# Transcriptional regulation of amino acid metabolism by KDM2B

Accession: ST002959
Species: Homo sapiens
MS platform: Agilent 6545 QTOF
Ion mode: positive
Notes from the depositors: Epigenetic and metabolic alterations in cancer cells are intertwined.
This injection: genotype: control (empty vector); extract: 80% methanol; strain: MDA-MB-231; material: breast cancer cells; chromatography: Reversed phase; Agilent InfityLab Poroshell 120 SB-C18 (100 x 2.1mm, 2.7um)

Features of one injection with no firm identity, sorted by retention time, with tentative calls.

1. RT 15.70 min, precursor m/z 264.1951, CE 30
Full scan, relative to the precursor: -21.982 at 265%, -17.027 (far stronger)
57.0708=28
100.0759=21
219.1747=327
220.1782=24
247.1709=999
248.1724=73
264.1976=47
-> Best ion formula, uncertain: C16H26NO2+. Confidence 0.68.
Annotated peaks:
219.1747: C15H23O+ (CH3NO lost)
247.1709: C16H23O2+ (NH3 lost)
264.1976: C16H26NO2+ precursor

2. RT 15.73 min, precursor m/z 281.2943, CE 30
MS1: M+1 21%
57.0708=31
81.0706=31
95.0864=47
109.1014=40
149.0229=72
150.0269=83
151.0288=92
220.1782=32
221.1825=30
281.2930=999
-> Fragments with one fitting formula: 109.1014 C8H13+, 81.0706 C6H9+. No formula scored well. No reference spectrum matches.

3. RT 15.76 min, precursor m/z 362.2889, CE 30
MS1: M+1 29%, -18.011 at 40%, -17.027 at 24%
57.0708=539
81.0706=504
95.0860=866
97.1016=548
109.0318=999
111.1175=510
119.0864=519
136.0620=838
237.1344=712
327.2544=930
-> Best ion formula, uncertain: C19H40NO5+. Confidence 0.86.
Annotated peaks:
57.0708: C4H9+
81.0706: C6H9+
95.0860: C7H11+
97.1016: C7H13+
111.1175: C8H15+
119.0864: C9H11+
327.2544: C19H35O4+ (H2O + NH3 lost)

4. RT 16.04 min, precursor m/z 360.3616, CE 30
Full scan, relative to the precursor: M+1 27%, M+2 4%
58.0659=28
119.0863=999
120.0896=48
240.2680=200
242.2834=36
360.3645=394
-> Tentatively (4-ethylphenyl)methyl-dimethyl-tetradecylazanium, CCCCCCCCCCCCCC[N+](C)(C)Cc1ccc(CC)cc1 or a related isomer (C25H46N, [M]+). Class: Benzene and substituted derivatives. Confidence 0.62.
Annotated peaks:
119.0863: C9H11+
360.3645: C25H46N+ precursor
Chance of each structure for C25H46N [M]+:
(4-ethylphenyl)methyl-dimethyl-tetradecylazanium, CCCCCCCCCCCCCC[N+](C)(C)Cc1ccc(CC)cc1, p=62%
other, p=38%

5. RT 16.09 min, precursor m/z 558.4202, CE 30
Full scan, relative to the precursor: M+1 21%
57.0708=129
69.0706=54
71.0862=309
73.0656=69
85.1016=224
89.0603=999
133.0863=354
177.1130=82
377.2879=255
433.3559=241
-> [M+NH4]+ of C27H56O10; best candidate, uncertain: CCCCCCCCCOCCOCCOCCOCCOCCOCCOCCOCCOCCO. Class: Organooxygen compounds. Confidence 0.53.
Annotated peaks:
57.0708: C4H9+
69.0706: C5H9+
71.0862: C5H11+
73.0656: C4H9O+
85.1016: C6H13+
89.0603: C4H9O2+
133.0863: C6H13O3+
177.1130: C8H17O4+
Chance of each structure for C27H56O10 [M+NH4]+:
CCCCCCCCCOCCOCCOCCOCCOCCOCCOCCOCCOCCO, p=53%
other, p=47%

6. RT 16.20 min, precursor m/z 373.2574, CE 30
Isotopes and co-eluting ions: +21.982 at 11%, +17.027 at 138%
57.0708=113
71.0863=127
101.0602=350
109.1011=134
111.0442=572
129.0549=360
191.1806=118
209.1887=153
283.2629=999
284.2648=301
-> Ion C20H37O6+, likely [M+H]+ of C20H36O6; structure open. Confidence 0.96.
Annotated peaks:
57.0708: C4H9+
71.0863: C5H11+
101.0602: C5H9O2+
109.1011: C8H13+
111.0442: C6H7O2+
129.0549: C6H9O3+
191.1806: C14H23+ (C6H14O6 lost)

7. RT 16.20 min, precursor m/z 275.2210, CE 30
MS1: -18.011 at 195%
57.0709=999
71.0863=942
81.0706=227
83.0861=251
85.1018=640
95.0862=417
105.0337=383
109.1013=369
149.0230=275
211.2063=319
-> Likely the lipid MG 12:0 (C15H30O4, [M+H]+). Confidence 0.82.
Annotated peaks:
57.0709: C4H9+
71.0863: C5H11+
81.0706: C6H9+ (C9H22O4 lost)
83.0861: C6H11+ (C9H20O4 lost)
85.1018: C6H13+ (C9H18O4 lost)
95.0862: C7H11+ (C8H20O4 lost)
109.1013: C8H13+ (C7H18O4 lost)
211.2063: C14H27O+ (CH2O2 + H2O lost)

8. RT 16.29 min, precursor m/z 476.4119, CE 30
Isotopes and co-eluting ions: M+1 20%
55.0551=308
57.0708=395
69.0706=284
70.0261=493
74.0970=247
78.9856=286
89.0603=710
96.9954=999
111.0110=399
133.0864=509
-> Fragments with one fitting formula: 133.0864 C6H13O3+, 89.0603 C4H9O2+, 74.0970 C4H12N+, 69.0706 C5H9+. Possible markers: 133.0864 (polyethylene glycol unit), 89.0603 (polyethylene glycol unit). No formula scored well. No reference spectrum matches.
